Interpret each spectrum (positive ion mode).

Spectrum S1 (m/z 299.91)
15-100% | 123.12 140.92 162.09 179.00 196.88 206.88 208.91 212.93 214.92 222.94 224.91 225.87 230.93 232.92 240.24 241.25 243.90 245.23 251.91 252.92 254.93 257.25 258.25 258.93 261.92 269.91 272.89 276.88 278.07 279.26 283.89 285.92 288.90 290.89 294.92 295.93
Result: Reads as inorganic or metal-containing ion. It comes off at 2908 s.

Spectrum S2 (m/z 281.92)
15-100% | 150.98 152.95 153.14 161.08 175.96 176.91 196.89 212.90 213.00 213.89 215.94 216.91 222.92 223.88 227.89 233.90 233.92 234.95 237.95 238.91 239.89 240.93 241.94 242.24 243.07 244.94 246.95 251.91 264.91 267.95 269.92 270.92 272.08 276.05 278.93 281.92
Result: Reads as inorganic or metal-containing ion. It comes off at 2893 s.

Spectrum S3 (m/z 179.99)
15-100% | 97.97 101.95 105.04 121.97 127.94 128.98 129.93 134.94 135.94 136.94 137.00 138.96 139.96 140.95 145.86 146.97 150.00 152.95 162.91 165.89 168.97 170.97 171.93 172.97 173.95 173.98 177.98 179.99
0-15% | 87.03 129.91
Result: Reads as inorganic or metal-containing ion. It comes off at 2883 s.

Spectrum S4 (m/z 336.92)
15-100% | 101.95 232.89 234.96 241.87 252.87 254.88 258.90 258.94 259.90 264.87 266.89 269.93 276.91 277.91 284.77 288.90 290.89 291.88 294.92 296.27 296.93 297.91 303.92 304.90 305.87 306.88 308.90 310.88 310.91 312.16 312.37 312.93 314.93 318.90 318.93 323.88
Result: Reads as inorganic or metal-containing ion. It comes off at 2890 s.

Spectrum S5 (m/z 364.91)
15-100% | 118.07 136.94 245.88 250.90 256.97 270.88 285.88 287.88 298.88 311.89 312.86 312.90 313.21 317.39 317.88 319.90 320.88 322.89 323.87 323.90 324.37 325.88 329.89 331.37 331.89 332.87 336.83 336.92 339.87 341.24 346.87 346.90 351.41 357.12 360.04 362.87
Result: Reads as inorganic or metal-containing ion. It comes off at 2887 s.

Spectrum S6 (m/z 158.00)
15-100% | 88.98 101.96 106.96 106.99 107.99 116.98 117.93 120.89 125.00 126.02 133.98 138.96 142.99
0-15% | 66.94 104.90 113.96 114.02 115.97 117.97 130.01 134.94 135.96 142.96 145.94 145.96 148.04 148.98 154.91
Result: Reads as inorganic or metal-containing ion. It comes off at 2876 s.

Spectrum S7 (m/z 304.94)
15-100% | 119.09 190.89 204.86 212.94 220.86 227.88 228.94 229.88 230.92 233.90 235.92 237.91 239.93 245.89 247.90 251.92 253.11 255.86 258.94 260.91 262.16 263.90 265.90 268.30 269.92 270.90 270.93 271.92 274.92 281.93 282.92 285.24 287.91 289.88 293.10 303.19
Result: Reads as inorganic or metal-containing ion. It comes off at 2875 s.

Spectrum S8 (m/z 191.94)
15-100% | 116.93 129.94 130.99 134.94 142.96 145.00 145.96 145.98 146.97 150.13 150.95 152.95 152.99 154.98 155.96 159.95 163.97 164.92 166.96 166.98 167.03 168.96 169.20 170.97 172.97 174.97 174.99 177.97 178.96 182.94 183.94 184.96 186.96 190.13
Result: Reads as inorganic or metal-containing ion. It comes off at 2903 s.

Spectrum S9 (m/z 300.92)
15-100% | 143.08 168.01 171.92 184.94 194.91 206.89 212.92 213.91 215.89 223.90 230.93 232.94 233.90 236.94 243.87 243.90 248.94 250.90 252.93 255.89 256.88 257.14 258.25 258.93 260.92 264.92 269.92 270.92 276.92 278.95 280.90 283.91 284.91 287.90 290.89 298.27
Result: Reads as inorganic or metal-containing ion. It comes off at 2899 s.

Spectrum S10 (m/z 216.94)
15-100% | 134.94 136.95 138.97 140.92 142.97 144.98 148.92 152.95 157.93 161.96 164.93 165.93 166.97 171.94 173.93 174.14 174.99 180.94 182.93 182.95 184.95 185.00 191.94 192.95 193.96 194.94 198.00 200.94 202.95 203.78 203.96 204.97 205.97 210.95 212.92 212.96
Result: Reads as inorganic or metal-containing ion. It comes off at 2895 s.

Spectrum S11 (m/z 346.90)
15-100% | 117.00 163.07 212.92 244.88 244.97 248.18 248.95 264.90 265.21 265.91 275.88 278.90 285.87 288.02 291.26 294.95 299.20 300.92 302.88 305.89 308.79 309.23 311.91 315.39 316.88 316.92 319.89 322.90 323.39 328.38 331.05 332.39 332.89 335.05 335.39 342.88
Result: Reads as inorganic or metal-containing ion. It comes off at 2875 s.

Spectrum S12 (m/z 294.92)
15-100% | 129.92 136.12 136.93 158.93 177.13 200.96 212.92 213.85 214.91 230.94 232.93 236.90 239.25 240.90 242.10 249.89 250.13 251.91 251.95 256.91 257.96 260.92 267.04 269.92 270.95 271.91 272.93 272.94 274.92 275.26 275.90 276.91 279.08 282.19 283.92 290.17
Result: Reads as inorganic or metal-containing ion. It comes off at 2894 s.

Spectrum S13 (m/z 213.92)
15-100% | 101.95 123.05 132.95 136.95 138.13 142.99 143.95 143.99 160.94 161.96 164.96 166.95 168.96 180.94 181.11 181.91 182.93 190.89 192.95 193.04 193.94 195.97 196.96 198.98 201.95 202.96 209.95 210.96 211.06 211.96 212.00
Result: Reads as inorganic or metal-containing ion. It comes off at 2896 s.

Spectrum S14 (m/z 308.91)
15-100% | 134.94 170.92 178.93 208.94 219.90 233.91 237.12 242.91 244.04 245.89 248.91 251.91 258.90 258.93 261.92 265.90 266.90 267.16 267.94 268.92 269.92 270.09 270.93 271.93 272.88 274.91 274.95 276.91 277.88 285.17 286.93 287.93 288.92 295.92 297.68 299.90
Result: Reads as inorganic or metal-containing ion. It comes off at 2896 s.

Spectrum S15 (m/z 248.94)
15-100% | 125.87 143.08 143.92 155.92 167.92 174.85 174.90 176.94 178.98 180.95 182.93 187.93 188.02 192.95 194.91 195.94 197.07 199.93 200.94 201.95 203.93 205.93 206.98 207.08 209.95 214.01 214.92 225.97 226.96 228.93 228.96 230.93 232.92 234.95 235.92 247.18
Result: Reads as inorganic or metal-containing ion. It comes off at 2886 s.

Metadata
Acquired on: maXis
Sample: run type: medium control; material: plant feed; dose: 2 mg per 100 uL
Data set: Autism MIA mouse model 20140808
Tags: proteomics
